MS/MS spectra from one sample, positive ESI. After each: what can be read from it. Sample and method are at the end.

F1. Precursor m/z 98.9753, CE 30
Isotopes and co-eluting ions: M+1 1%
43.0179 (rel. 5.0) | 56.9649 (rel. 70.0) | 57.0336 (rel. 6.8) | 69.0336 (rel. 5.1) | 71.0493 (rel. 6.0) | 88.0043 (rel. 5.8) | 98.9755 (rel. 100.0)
Mass differences fit C2H2O to 56.9649. RT = 1.3 min

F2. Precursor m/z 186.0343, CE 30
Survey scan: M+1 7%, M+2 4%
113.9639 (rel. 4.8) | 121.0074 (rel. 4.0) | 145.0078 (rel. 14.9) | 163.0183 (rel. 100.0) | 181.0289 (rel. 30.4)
Reads as metal adduct ion. (p = 0.63). RT = 1.3 min

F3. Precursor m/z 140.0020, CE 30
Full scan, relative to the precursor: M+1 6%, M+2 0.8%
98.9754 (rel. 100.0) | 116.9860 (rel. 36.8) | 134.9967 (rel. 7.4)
Reads as inorganic or metal-containing ion. (p = 0.80). RT = 1.4 min

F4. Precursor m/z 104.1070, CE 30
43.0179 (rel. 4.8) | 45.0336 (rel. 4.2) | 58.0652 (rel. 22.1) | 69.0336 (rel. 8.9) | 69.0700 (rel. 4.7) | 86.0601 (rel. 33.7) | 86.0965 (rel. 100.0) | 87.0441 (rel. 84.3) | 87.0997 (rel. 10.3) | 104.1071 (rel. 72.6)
The ion is C5H14NO+. The spectrum may be mixed. RT = 1.4 min

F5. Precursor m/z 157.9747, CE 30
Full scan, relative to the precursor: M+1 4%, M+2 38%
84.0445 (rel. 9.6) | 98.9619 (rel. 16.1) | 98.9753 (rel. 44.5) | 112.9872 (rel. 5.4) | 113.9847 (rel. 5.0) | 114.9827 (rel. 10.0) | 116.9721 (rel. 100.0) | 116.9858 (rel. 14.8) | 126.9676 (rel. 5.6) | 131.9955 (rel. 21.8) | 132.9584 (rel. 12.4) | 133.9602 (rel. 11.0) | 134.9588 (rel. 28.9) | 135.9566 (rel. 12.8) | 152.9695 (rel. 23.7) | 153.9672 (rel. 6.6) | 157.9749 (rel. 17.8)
Reads as inorganic or metal-containing ion. (p = 0.80). RT = 1.4 min

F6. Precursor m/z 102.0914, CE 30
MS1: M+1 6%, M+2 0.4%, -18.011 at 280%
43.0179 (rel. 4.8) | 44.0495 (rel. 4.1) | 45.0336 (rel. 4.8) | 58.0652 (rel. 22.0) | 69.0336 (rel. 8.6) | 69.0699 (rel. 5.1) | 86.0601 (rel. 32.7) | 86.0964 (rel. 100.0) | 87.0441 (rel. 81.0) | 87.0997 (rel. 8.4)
The ion is C5H12NO+. RT = 1.4 min

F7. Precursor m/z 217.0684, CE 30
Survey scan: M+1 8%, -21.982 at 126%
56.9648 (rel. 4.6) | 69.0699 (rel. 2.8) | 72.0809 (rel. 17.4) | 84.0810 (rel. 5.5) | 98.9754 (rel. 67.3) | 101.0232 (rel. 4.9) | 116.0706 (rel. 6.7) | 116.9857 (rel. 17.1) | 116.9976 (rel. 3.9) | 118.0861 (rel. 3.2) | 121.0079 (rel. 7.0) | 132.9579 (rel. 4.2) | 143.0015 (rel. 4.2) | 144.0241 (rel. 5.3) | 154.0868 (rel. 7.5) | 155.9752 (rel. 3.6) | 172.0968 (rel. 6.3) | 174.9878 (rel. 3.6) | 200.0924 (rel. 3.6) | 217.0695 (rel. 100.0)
Tentative composition C7H14NaO6+. Another ion of the same compound would help confirm this. Much of the strong signal is not assigned to this ion. RT = 1.4 min

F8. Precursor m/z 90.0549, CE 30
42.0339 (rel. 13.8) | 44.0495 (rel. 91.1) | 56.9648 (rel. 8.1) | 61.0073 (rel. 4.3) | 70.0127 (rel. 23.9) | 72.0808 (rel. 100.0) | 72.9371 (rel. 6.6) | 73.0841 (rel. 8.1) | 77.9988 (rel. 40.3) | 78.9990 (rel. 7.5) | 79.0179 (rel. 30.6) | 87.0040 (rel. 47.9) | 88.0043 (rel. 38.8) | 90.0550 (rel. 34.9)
The ion is C3H8NO2+. Much of the strong signal is not assigned to this ion. The spectrum may be mixed. RT = 1.4 min

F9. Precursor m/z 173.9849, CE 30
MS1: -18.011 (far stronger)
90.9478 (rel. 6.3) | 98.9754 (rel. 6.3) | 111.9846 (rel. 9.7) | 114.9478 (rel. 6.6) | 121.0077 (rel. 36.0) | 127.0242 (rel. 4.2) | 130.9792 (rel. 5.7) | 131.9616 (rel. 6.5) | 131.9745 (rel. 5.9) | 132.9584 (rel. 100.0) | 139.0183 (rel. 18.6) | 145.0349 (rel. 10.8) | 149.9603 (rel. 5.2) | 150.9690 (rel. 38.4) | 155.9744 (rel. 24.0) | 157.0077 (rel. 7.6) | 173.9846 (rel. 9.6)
Reads as inorganic or metal-containing ion. (p = 0.80). RT = 1.4 min

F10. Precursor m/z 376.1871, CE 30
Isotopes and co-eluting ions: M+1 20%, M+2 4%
70.0652 (rel. 92.9) "C4H8N+" | 116.0707 (rel. 16.2) "C5H10NO2+" | 136.0758 (rel. 43.9) "C8H10NO+" | 213.1236 (rel. 100.0) "C10H17N2O3+" | 214.1273 (rel. 5.6) | 233.1287 (rel. 47.1) "C13H17N2O2+" | 234.1329 (rel. 4.1) | 261.1237 (rel. 43.3) "C14H17N2O3+" | 376.1870 (rel. 17.4) "precursor"
Likely Tyr-Pro-Pro, NC(Cc1ccc(O)cc1)C(=O)N1CCCC1C(=O)N1CCCC1C(=O)O or a close isomer (C19H25N3O5, [M+H]+). Class: Polypeptides. (p = 0.75). RT = 1.4 min.
Possible structures for C19H25N3O5 [M+H]+ (probability): Tyr-Pro-Pro, NC(Cc1ccc(O)cc1)C(=O)N1CCCC1C(=O)N1CCCC1C(=O)O, p=0.75; other, p=0.25

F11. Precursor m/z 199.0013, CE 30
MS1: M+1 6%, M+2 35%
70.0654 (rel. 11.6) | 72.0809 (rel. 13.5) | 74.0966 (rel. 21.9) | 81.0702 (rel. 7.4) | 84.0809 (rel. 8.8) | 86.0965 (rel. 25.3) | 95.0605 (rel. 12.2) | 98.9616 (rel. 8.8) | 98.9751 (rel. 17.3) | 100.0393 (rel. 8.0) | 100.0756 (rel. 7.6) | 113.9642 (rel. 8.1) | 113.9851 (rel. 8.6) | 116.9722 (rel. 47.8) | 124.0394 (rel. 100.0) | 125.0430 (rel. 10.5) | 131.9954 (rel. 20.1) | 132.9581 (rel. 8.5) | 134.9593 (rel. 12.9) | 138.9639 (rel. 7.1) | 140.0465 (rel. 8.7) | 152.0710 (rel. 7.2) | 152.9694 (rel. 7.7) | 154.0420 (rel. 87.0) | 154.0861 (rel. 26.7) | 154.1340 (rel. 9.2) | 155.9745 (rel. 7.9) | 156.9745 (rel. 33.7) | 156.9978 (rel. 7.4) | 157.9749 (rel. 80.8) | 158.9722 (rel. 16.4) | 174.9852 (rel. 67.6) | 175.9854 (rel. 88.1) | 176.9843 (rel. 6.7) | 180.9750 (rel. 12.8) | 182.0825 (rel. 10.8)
Reads as inorganic or metal-containing ion. This scan alone may not settle the call. (p = 0.78). RT = 1.4 min

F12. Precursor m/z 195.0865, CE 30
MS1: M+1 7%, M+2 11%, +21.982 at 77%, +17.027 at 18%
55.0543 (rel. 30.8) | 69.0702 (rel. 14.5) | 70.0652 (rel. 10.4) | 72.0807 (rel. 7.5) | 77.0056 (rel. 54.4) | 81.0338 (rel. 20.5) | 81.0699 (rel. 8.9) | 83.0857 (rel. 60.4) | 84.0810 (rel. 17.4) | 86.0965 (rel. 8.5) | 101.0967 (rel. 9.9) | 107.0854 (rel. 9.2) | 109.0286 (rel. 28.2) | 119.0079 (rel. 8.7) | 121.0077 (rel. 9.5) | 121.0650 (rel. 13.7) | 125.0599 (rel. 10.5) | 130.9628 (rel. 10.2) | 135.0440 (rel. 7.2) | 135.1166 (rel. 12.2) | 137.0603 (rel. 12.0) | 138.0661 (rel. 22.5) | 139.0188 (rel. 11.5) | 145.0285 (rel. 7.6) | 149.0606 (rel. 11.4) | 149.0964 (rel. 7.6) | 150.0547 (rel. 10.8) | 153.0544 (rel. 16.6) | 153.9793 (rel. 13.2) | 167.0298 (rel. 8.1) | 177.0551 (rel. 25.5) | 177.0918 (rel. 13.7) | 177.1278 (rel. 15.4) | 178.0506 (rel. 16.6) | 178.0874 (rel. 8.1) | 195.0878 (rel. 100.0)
Low-mass fragments fit 138.0661 C6H8N3O+, 84.0810 C5H10N+, 72.0807 C4H10N+, 70.0652 C4H8N+, 55.0543 C4H7+. RT = 1.4 min

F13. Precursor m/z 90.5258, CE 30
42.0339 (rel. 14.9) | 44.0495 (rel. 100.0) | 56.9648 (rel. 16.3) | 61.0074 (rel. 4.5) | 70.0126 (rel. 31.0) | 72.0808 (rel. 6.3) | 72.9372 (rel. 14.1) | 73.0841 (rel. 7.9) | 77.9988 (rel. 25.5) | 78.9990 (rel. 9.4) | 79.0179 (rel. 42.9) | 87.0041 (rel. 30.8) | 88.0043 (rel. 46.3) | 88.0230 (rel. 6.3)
Unassigned. The spectrum may be mixed. RT = 1.4 min

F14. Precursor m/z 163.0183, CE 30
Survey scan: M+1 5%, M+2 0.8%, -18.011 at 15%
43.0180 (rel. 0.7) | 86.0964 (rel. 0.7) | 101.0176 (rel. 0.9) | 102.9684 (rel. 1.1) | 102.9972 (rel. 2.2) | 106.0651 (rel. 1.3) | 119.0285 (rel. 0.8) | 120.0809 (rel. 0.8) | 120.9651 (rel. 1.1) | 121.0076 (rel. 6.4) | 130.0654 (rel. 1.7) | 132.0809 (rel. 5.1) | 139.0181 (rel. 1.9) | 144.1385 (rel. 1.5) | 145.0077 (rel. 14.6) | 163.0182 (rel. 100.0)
Mass differences fit H2O to 145.0077, C2H2O to 121.0076, C2H4O2 to 102.9972. RT = 1.4 min

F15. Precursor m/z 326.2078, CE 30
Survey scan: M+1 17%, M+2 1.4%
70.0652 (rel. 64.8) "C4H8N+" | 86.0965 (rel. 15.7) "C5H12N+" | 98.0600 (rel. 4.4) "C5H8NO+" | 116.0707 (rel. 12.3) "C5H10NO2+" | 183.1493 (rel. 30.5) "C10H19N2O+" | 211.1443 (rel. 35.4) "C11H19N2O2+" | 213.1235 (rel. 100.0) "C10H17N2O3+" | 214.1267 (rel. 6.1) | 326.2079 (rel. 14.6) "precursor"
[M+H]+ of C16H27N3O4; a weak lead is Ile-Pro-Pro, CCC(C)C(N)C(=O)N1CCCC1C(=O)N1CCCC1C(=O)O or something close to it. Class: Polypeptides. (p = 0.56). RT = 1.4 min.
Possible structures for C16H27N3O4 [M+H]+ (probability): Ile-Pro-Pro, CCC(C)C(N)C(=O)N1CCCC1C(=O)N1CCCC1C(=O)O, p=0.56; Leu-Pro-Pro, CC(C)CC(N)C(=O)N1CCCC1C(=O)N1CCCC1C(=O)O, p=0.13; other, p=0.31

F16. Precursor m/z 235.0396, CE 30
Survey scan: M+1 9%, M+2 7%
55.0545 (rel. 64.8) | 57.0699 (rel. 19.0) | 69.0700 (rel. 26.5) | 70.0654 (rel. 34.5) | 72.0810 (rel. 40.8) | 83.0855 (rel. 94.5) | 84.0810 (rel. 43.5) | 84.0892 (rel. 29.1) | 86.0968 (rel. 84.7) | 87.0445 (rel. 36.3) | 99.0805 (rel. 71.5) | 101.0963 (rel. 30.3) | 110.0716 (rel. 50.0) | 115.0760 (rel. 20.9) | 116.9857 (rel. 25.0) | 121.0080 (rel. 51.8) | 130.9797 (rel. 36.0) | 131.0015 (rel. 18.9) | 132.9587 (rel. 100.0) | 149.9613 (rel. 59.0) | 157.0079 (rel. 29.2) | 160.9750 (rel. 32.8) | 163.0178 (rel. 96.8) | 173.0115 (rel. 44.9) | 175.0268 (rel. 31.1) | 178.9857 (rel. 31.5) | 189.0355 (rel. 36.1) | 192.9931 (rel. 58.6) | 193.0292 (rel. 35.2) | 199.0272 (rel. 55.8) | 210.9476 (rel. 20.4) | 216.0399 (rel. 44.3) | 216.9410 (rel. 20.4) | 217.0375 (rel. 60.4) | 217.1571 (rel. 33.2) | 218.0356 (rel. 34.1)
Mass differences fit C2H2O to 193.0292, C3H6 to 192.9931. Low-mass fragments fit 115.0760 C6H11O2+, 99.0805 C6H11O+, 87.0445 C4H7O2+, 84.0810 C5H10N+, 83.0855 C6H11+, 72.0810 C4H10N+, 70.0654 C4H8N+, 69.0700 C5H9+, 57.0699 C4H9+, 55.0545 C4H7+. RT = 1.4 min

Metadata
Species: Medicago sativa (alfalfa silage)
Acquired on: Thermo Orbitrap Exploris 120
Sample: method: positive mode; material: alfalfa silage; treatment: no inoculation (water spray control); factor: No inoculation; chromatography: Reversed phase; Phenomenex Kinetex HILIC (50 x 2.1 mm, 2.6 μm)
Dataset: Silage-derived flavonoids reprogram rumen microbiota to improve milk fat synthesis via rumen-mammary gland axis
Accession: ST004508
